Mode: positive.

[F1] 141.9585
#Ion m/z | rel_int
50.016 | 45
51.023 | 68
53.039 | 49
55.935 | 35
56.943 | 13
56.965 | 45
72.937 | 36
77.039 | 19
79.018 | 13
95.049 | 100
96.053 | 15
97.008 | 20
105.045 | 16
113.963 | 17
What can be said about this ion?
Probably not a sample metabolite as such: iron adduct ion, FeC3H4NO2+. RT = 9.0 min

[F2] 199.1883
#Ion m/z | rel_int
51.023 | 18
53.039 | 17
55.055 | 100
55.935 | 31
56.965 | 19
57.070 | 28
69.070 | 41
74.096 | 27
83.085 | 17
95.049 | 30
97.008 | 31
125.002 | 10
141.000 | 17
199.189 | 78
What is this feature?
Likely formula C12H23NO ([M+H]+, ion C12H24NO+). What was isolated is the M+1 isotope of that ion. RT = 9.0 min

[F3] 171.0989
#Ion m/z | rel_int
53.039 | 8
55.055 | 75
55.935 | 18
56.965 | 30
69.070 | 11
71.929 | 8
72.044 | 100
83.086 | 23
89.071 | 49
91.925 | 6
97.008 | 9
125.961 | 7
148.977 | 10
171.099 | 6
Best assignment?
Formula: undetermined. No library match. RT = 9.0 min

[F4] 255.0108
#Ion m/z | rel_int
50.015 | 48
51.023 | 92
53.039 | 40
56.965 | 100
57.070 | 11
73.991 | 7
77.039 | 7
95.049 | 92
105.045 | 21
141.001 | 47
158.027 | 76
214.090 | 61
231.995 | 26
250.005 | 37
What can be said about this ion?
Small ions: 53.039 C4H5+, 51.023 C4H3+. Formula: undetermined. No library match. RT = 9.0 min

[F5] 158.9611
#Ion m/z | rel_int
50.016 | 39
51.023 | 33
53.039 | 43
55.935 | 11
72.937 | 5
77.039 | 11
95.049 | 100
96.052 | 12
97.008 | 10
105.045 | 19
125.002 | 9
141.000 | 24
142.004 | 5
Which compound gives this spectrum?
Formula: undetermined. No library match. RT = 9.1 min

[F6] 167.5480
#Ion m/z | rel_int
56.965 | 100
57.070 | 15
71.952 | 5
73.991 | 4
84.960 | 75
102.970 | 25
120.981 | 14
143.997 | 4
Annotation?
Likely inorganic or metal-containing ion. RT = 9.1 min

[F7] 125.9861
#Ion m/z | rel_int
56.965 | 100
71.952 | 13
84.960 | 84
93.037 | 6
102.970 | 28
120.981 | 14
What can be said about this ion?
Likely inorganic or metal-containing ion. RT = 9.1 min

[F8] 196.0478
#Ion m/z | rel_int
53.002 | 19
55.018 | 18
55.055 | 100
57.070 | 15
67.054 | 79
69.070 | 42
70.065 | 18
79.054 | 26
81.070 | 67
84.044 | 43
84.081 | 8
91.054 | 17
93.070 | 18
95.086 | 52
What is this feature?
Small ions: 91.054 C7H7+, 84.044 C4H6NO+, 55.018 C3H3O+. Often a marker: 91.054 (benzyl or tropylium), 84.044 (glutamate or glutamine fragment); isomers are possible. Formula: undetermined. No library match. RT = 9.1 min

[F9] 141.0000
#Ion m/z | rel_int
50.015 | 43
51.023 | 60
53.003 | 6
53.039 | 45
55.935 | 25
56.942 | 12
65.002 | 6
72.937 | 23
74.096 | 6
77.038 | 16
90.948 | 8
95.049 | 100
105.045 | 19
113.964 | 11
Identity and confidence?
Composition C6H5O2S+; not identified further. Some main peaks are unassigned, so the spectrum may be mixed. RT = 9.1 min

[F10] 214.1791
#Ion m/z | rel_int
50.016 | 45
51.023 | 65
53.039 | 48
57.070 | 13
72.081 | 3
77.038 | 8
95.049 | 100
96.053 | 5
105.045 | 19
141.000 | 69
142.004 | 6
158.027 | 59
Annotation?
Small ions: 57.070 C4H9+, 53.039 C4H5+. Formula: undetermined. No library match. RT = 9.1 min

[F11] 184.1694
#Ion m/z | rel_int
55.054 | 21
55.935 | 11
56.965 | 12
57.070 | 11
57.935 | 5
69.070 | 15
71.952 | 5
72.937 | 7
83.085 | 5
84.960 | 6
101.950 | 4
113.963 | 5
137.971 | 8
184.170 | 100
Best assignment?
Ion formula probably C11H22NO+. RT = 9.1 min

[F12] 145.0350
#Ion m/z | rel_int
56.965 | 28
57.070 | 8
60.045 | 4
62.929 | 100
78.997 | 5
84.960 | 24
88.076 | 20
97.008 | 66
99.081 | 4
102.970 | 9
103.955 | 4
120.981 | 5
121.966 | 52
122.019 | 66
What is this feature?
Formula: undetermined. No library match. RT = 9.1 min

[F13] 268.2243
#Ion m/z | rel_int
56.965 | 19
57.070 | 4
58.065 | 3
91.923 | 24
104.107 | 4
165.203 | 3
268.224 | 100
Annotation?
Composition C14H31NNaO2+; not identified further. Another ion of the same compound would help confirm this. RT = 9.1 min

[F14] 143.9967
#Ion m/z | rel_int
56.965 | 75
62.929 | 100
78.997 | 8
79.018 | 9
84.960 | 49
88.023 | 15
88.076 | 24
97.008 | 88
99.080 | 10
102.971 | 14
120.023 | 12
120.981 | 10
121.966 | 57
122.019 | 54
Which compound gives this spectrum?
Likely inorganic or metal-containing ion. This scan alone may not settle the call. RT = 9.1 min

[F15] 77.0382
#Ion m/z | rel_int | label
50.016 | 52 | C4H2+•
51.023 | 100 | C4H3+ (loss of C2H2)
53.002 | 8 | 
53.039 | 10 | 
55.935 | 22 | 
72.937 | 11 | 
77.038 | 14 | precursor
Annotation?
Ion formula probably C6H5+. Possibly formed in the source. RT = 9.1 min

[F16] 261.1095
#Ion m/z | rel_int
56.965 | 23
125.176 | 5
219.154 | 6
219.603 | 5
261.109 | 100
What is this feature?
Composition C13H18NaO4+; not identified further. Another ion of the same compound would help confirm this. RT = 9.1 min

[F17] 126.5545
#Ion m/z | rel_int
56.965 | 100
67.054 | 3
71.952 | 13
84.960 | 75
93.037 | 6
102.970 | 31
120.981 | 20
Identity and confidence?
Likely inorganic or metal-containing ion. RT = 9.1 min

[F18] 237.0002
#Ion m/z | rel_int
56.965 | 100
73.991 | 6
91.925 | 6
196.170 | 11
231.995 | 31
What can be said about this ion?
Probably not a sample metabolite as such: calcium adduct ion, CaC8H9N2O2S+. RT = 9.2 min

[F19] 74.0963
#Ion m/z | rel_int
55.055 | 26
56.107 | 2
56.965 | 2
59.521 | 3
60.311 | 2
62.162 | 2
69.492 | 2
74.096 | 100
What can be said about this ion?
Ion formula probably C4H12N+. RT = 9.2 min

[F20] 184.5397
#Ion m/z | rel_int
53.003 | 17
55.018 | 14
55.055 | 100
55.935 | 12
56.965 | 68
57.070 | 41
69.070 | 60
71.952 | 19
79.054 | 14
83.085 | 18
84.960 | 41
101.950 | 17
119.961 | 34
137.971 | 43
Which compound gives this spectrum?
Likely inorganic or metal-containing ion. This scan alone may not settle the call. RT = 9.2 min

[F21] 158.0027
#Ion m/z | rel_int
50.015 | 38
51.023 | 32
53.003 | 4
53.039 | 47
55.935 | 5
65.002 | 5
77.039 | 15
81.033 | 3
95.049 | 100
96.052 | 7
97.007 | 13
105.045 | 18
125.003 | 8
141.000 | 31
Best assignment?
Small ions: 51.023 C4H3+. Formula: undetermined. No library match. RT = 9.2 min

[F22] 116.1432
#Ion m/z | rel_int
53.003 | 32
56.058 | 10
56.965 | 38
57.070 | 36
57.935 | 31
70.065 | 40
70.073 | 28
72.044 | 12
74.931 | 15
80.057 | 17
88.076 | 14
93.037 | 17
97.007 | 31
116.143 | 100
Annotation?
Mass differences fit C3H9N to 57.070. Small ions: 57.070 C4H9+. Formula: undetermined. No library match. RT = 9.2 min

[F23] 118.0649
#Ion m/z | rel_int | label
50.015 | 46 | C4H2+•
51.023 | 85 | C4H3+ (loss of C4H5N)
53.003 | 11 | 
53.039 | 39 | C4H5+ (loss of C4H3N)
56.965 | 4 | 
58.065 | 28 | 
59.073 | 4 | 
65.002 | 11 | 
77.038 | 20 | C6H5+ (loss of C2H3N)
95.049 | 98 | 
105.045 | 14 | 
118.065 | 100 | precursor
Identity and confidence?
Composition C8H8N+; not identified further. RT = 9.2 min

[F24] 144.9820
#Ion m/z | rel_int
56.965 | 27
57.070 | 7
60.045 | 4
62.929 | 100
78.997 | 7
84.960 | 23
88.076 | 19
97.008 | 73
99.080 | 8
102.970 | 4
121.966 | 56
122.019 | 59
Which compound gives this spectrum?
Likely inorganic or metal-containing ion. This scan alone may not settle the call. RT = 9.2 min

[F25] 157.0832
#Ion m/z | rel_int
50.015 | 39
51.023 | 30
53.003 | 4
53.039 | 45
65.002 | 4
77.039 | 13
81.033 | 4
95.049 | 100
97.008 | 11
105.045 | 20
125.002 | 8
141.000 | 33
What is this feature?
Ion formula probably C6H14NaO3+. This spectrum alone may not be enough to confirm it. RT = 9.2 min

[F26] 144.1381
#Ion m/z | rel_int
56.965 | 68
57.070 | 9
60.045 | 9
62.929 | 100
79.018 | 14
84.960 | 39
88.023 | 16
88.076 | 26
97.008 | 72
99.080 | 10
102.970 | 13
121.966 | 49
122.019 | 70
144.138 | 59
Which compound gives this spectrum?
Likely formula C8H17NO ([M+H]+, ion C8H18NO+). Some main peaks are unassigned, so the spectrum may be mixed. RT = 9.2 min

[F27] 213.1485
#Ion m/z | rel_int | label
50.015 | 43 | C4H2+•
51.023 | 60 | C4H3+ (loss of C8H18O3)
53.003 | 3 | 
53.039 | 45 | C4H5+ (loss of C8H16O3)
57.070 | 11 | C4H9+ (loss of C8H12O3)
72.081 | 3 | 
77.038 | 9 | C6H5+ (loss of C6H16O3)
81.034 | 3 | 
95.049 | 100 | C6H7O+ (loss of C6H14O2)
105.045 | 20 | 
141.000 | 70 | 
158.027 | 67 | 
Which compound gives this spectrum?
Ion formula probably C12H21O3+. Another ion of the same compound would help confirm this. RT = 9.2 min

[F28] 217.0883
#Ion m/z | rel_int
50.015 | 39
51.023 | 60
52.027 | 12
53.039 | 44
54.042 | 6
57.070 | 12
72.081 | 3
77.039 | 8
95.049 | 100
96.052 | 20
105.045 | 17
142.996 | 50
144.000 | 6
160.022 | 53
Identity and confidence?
Small ions: 95.049 C6H7O+, 57.070 C4H9+, 53.039 C4H5+, 51.023 C4H3+. Formula: undetermined. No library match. RT = 9.2 min

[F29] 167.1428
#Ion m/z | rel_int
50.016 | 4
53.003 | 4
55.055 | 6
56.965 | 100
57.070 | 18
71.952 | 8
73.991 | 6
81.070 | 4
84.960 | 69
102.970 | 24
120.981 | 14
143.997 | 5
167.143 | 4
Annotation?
Ion formula probably C11H19O+. Another ion of the same compound would help confirm this. Some main peaks are unassigned, so the spectrum may be mixed. RT = 9.2 min

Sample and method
Species: Homo sapiens
Mass spectrometer: Q Exactive
Study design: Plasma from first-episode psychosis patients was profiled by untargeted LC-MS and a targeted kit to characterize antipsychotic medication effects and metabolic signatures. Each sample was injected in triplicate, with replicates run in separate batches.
Clinical group: first episode psychosis
Material: plasma
Title: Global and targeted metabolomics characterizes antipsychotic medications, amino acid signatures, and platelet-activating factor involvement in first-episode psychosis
